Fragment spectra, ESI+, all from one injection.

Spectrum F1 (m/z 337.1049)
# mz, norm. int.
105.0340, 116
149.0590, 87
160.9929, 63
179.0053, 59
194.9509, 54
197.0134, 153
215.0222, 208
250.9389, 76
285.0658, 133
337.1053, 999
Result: Ion formula probably C18H18NaO5+. A better scan would help confirm this. Retention 12.3 min.

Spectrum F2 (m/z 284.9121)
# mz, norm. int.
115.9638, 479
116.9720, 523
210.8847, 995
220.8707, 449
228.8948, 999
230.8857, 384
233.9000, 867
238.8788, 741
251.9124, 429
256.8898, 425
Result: Likely inorganic or metal-containing ion. Retention 11.2 min.

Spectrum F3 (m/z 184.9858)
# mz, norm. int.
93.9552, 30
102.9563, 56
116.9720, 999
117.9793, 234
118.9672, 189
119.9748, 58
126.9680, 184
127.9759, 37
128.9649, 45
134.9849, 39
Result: Likely inorganic or metal-containing ion. Retention 11.7 min.

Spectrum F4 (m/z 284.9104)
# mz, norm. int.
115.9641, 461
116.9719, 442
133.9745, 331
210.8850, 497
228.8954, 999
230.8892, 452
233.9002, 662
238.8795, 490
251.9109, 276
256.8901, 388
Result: Likely inorganic or metal-containing ion. Retention 12.0 min.

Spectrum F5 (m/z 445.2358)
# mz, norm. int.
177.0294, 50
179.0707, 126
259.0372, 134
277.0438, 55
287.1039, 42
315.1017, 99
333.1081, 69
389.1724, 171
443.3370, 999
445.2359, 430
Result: Ion formula probably C20H39NaO7P+. A better scan would help confirm this. Some main peaks are unassigned, so the spectrum may be mixed. Retention 11.0 min.

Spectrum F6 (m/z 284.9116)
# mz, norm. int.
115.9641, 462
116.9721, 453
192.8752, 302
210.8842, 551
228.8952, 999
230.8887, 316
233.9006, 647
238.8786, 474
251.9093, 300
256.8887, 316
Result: Likely inorganic or metal-containing ion. Retention 11.3 min.

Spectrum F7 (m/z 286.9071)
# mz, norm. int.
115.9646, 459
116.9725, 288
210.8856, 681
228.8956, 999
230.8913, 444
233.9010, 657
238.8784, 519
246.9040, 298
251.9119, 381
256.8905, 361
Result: Likely inorganic or metal-containing ion. Retention 10.8 min.

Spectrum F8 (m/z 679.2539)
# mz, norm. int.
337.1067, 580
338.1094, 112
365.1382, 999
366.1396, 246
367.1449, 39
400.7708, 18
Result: Ranked ion formulas (unconfirmed): C33H43O15+ (95% of fragment height). Retention 10.8 min.

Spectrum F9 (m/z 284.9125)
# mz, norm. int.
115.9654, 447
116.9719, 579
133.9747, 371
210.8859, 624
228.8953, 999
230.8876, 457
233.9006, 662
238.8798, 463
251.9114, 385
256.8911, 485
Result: Likely inorganic or metal-containing ion. Retention 11.0 min.

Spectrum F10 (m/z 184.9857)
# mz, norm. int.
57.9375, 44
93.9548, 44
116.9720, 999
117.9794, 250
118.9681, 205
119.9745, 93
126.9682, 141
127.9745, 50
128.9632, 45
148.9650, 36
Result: Likely inorganic or metal-containing ion. Retention 11.7 min.

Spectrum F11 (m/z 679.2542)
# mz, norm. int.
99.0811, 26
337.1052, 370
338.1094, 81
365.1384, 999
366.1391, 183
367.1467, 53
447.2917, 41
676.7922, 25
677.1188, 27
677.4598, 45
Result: Ranked ion formulas (unconfirmed): C33H43O15+ (74% of fragment height); C31H44NaO15+ (74% of fragment height). Retention 11.3 min.

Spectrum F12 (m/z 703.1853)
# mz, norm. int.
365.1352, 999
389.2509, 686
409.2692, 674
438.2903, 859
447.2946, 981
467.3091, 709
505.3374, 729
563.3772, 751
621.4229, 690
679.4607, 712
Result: Not annotated. Retention 11.8 min.

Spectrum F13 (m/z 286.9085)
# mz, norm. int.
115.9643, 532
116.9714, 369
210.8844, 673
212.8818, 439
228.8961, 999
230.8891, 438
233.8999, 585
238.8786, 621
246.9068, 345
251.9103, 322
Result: Likely inorganic or metal-containing ion. Retention 11.4 min.

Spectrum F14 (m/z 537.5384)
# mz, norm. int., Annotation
281.2950, 153, C18H37N2+
282.2805, 999, C18H36NO+
283.2834, 202, 
299.3073, 266, C18H39N2O+
318.7910, 69, 
336.8019, 112, 
363.7922, 71, 
381.8017, 133, 
408.7916, 53, 
426.8010, 184, 
Result: [M+H]+ of C34H68N2O2; a weak lead is N-[2-(hexadecanoylamino)ethyl]hexadecanamide, CCCCCCCCCCCCCCCC(=O)NCCNC(=O)CCCCCCCCCCCCCCC or something close to it. Class: Fatty Acyls. Retention 11.3 min.
Chance of each structure for C34H68N2O2 [M+H]+: N-[2-(hexadecanoylamino)ethyl]hexadecanamide, CCCCCCCCCCCCCCCC(=O)NCCNC(=O)CCCCCCCCCCCCCCC, p=0.66; something else, p=0.34

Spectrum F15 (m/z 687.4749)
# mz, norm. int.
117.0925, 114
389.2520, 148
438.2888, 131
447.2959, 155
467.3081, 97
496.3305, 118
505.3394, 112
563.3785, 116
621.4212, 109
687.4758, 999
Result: Small ions: 117.0925 C6H13O2+. Retention 11.5 min.

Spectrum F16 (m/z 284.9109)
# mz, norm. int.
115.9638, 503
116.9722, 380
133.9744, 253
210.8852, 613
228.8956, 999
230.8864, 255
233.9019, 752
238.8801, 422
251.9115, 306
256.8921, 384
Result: Likely inorganic or metal-containing ion. Retention 11.5 min.

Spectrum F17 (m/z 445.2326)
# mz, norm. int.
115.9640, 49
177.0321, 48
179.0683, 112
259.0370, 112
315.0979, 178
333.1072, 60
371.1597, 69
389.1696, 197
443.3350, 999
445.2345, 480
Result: Ion formula probably C20H39NaO7P+. Retention 11.6 min.

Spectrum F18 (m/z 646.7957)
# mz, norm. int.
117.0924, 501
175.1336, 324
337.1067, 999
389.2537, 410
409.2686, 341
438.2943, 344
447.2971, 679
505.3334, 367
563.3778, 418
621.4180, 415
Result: Small ions: 117.0924 C6H13O2+. Retention 10.9 min.

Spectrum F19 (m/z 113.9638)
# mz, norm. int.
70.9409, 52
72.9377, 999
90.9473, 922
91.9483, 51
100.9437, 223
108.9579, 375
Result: Likely inorganic or metal-containing ion. Retention 12.3 min.

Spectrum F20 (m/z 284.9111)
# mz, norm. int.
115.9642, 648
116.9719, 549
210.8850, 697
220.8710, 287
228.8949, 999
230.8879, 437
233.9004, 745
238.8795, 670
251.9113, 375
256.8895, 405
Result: Likely inorganic or metal-containing ion. Retention 11.9 min.

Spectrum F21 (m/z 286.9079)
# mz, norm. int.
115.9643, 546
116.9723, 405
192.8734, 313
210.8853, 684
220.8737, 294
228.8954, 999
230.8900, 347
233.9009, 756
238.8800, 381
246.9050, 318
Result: Likely inorganic or metal-containing ion. Retention 10.9 min.

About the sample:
Source: Homo sapiens
MS platform: maXis
Preparation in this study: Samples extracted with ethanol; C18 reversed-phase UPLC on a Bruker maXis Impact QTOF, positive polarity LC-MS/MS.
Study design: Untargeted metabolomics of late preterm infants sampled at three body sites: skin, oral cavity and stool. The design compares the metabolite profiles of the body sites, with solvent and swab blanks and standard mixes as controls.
Clinical group: healthy late preterm infant
Material: feces
Method: C18 RP-UPLC maXis Impact positive mode
Tags: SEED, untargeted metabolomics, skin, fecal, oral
